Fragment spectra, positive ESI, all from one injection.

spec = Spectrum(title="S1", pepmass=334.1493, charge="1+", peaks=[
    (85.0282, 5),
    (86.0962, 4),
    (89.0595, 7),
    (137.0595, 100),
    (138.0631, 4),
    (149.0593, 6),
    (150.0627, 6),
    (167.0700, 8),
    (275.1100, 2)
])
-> [M+NH4]+ of C14H20O8; probably 2-Hydroxy-4-(2-hydroxyethyl)phenyl-beta-D-glucopyranoside, OCCc1ccc(OC2OC(CO)C(O)C(O)C2O)c(O)c1 or a near isomer. Likely class: Organooxygen compounds. Retention 0.5 min.

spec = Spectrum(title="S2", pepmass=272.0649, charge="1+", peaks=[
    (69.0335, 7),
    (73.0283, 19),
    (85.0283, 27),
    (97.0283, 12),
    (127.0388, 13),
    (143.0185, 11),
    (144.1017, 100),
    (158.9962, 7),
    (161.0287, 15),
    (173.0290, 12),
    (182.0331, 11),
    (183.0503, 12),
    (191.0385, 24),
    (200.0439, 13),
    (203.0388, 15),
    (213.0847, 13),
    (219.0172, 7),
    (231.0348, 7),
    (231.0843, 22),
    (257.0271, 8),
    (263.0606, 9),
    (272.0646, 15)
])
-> Fragments with one fitting formula: 127.0388 C6H7O3+, 97.0283 C5H5O2+, 85.0283 C4H5O2+, 73.0283 C3H5O2+, 69.0335 C4H5O+. Retention 0.3 min.

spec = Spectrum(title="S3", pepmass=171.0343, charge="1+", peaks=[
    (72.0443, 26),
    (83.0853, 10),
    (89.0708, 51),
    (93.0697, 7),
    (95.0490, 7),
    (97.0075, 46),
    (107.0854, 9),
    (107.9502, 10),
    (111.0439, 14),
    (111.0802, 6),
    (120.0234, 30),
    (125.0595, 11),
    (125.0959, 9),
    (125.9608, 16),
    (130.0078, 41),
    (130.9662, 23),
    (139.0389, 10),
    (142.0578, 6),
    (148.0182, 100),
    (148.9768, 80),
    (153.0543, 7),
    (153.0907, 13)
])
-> Fragments with one fitting formula: 125.0595 C7H9O2+, 111.0439 C6H7O2+, 95.0490 C6H7O+, 93.0697 C7H9+. Retention 1.1 min.

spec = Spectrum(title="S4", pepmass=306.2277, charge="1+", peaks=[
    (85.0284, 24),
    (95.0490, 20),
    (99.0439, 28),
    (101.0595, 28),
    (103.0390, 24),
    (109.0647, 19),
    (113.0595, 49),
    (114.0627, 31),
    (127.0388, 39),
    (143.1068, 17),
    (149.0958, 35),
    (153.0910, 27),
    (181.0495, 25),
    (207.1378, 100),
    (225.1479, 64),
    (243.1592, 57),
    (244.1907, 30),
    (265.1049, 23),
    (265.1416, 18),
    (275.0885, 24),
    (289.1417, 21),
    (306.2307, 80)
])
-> Fragments with one fitting formula: 143.1068 C8H15O2+, 103.0390 C4H7O3+, 101.0595 C5H9O2+, 99.0439 C5H7O2+, 95.0490 C6H7O+, 85.0284 C4H5O2+. Tentative formulas, best first: C15H32NO5+, score 0.23. Retention 2.7 min.

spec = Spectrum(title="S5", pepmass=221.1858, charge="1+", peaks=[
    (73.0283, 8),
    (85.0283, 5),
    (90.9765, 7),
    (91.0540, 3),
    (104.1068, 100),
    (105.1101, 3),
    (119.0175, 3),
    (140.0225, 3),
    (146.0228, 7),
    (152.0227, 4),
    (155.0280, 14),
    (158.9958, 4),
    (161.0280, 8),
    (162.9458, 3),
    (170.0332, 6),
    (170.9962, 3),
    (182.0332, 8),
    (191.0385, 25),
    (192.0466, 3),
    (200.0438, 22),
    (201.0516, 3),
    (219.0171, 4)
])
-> Fragments with one fitting formula: 104.1068 C5H14NO+. Retention 0.3 min.

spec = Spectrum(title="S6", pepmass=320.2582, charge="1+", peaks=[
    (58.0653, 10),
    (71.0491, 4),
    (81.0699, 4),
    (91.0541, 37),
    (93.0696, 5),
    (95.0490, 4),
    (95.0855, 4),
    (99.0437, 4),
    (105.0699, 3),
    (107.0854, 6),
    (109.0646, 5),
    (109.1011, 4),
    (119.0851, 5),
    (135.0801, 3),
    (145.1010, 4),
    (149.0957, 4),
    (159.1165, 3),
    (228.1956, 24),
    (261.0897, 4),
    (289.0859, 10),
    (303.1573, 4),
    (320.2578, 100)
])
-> Fragment formulas: 228.1956 C13H26NO2+, 119.0851 C9H11+, 109.0646 C7H9O+, 107.0854 C8H11+, 91.0541 C7H7+, 58.0653 C3H8N+. C20H34NO2+; most likely C20H34NO2 as [M]+. No structure assigned. Retention 4.4 min.
Candidates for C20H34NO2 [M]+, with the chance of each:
  C[N+](C)(CCCCCCCCCCC(=O)O)Cc1ccccc1 (in silico), p=0.21
  something else, p=0.79

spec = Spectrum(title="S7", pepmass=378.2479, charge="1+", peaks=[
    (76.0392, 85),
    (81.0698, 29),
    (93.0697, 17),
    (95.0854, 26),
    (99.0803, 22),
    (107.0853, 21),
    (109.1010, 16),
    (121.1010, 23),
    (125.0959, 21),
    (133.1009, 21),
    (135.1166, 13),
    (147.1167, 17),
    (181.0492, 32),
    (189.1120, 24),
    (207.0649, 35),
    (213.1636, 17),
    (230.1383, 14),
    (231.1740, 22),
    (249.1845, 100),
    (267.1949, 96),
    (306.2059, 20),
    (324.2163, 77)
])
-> Losses from the precursor: 3 H2O to 324.2163. Assigned ions: 267.1949 C16H27O3+, 249.1845 C16H25O2+, 76.0392 C2H6NO2+. C18H36NO7+; most likely C18H35NO7 as [M+H]+. No structure assigned. Retention 3.1 min.

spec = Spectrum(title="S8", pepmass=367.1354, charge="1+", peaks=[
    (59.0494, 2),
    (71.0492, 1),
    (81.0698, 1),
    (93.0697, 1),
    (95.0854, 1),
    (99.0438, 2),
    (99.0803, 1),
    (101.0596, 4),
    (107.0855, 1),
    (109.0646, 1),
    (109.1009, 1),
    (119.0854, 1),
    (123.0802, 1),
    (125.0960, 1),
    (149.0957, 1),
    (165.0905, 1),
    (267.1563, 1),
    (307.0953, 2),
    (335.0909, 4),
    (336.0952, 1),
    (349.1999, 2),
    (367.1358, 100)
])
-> C16H24NaO8+; most likely C16H24O8 as [M+Na]+. No structure assigned. Retention 4.5 min.

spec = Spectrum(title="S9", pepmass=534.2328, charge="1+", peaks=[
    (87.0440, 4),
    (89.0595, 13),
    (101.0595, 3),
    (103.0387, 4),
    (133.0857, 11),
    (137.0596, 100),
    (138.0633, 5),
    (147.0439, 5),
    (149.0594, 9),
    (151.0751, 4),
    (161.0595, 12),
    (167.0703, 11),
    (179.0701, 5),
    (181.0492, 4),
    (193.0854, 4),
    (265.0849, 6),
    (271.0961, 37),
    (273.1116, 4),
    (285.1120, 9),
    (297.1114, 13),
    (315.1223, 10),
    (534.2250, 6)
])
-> Fragment formulas: 271.0961 C16H15O4+, 137.0596 C8H9O2+. C27H36NO10+; most likely C27H32O10 as [M+NH4]+. No structure assigned. Retention 2.9 min.
Candidates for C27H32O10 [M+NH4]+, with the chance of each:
  COc1cc(C(O)C(CO)Oc2ccc(C(O)C(CO)c3ccc(O)c(OC)c3)cc2OC)ccc1O, p=0.32
  COc1cc(C(O)C(CO)Oc2ccc(C(O)C(CO)Oc3ccccc3OC)cc2OC)ccc1O, p=0.06
  something else, p=0.62

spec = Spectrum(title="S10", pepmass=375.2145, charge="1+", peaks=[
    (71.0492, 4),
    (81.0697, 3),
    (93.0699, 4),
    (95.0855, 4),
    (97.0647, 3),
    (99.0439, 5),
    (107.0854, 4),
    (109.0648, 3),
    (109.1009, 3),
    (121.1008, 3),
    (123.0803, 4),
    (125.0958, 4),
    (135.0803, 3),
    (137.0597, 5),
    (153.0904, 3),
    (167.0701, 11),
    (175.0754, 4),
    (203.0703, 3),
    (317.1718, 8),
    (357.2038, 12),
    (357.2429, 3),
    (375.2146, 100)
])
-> Losses from the precursor: H2O to 357.2038. Fragments with one fitting formula: 137.0597 C8H9O2+, 125.0958 C8H13O+, 123.0803 C8H11O+, 107.0854 C8H11+, 99.0439 C5H7O2+, 95.0855 C7H11+, 93.0699 C7H9+, 71.0492 C4H7O+. Tentative formulas, best first: C20H32NaO5+, score 0.17. Retention 4.7 min.

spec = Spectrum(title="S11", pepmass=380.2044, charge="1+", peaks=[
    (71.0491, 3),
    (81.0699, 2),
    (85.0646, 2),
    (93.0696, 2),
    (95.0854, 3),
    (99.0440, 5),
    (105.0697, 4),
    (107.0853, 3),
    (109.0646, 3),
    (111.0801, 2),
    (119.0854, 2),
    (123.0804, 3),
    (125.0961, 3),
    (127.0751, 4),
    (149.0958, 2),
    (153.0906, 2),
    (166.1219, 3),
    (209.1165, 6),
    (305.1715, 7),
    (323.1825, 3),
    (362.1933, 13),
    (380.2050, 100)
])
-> Losses from the precursor: H2O to 362.1933, C2H5NO2 to 305.1715. Fragments with one fitting formula: 127.0751 C7H11O2+, 125.0961 C8H13O+, 123.0804 C8H11O+, 109.0646 C7H9O+, 107.0853 C8H11+, 105.0697 C8H9+, 99.0440 C5H7O2+, 71.0491 C4H7O+. Tentative formulas, best first: C18H31NNaO6+, score 0.46. Retention 3.9 min.

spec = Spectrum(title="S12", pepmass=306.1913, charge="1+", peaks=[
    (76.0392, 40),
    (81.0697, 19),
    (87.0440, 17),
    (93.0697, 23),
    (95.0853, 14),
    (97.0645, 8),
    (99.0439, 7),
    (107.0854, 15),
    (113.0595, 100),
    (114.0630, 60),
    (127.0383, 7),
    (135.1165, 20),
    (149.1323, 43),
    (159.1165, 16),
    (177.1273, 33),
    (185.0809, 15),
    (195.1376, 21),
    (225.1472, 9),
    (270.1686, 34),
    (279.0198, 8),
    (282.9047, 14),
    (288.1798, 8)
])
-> Ion formula probably C14H28NO6+. This ion alone may not settle the call. Retention 2.0 min.

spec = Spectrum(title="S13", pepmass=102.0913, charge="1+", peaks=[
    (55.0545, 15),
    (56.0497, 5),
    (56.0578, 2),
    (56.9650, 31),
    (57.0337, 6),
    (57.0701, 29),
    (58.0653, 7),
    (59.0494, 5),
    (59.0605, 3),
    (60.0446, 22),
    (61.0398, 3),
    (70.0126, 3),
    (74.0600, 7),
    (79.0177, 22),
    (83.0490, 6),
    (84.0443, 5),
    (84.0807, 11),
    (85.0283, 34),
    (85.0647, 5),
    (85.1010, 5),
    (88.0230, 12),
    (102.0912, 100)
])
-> Losses from the precursor: H2O to 84.0807, C2H4 to 74.0600, C3H6 to 60.0446, CH3NO to 57.0701. Peaks explained: 84.0807 C5H10N+, 60.0446 C2H6NO+, 57.0701 C4H9+, 55.0545 C4H7+. The ion is C5H12NO+. Retention 0.7 min.

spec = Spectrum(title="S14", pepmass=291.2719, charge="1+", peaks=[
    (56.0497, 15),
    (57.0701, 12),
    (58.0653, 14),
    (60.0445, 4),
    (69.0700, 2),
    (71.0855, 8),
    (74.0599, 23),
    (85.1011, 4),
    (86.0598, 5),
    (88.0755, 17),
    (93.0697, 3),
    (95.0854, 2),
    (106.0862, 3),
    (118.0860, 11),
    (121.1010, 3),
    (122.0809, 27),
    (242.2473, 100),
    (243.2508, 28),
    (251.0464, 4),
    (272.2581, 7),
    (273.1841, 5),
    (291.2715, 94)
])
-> [M+H]+ of C16H35NO3; a weak lead is N,N-bis(2-hydroxyethyl)dodecan-1-amine oxide, CCCCCCCCCCCC[N+]([O-])(CCO)CCO or something close to it. The selected precursor is its M+1 isotope peak. Retention 5.3 min.

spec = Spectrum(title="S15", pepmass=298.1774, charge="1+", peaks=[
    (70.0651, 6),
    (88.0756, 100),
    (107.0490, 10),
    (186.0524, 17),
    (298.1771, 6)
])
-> Fragments with one fitting formula: 107.0490 C7H7O+, 88.0756 C4H10NO+, 70.0651 C4H8N+. Tentative formulas, best first: C12H29NO5P+, score 0.11. Retention 3.5 min.

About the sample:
Source given for the study: built environment
Mass spectrometer: Q Exactive
Study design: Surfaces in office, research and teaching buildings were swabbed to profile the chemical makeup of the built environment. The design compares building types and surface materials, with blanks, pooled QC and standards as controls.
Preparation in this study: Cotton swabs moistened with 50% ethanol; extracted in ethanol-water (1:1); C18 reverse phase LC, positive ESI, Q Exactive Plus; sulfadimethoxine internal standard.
Extract: 50% ethanol
Surface location: elevatorFloor
Method: C18 positive ESI Q Exactive Plus
Setting: research building
Material: cloth surface swab
Study: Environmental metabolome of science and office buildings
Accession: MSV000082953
